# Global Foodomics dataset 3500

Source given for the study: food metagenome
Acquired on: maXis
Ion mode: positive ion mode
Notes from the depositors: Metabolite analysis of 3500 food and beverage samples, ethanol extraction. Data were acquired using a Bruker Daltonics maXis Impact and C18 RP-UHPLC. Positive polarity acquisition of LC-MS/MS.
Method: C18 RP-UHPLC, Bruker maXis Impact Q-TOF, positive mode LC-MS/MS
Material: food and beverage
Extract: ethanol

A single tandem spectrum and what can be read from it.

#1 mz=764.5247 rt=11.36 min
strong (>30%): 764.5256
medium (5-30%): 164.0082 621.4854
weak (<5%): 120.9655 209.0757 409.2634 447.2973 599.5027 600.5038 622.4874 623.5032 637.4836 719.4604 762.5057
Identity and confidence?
Best ion formula, uncertain: C43H75NO8P+. A better scan would help confirm this. Confidence 0.57.
Peak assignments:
  599.5027 C39H67O4+
  623.5032 C41H67O4+
  719.4604 C41H68O8P+ (C2H7N lost)
  764.5256 C43H75NO8P+ precursor
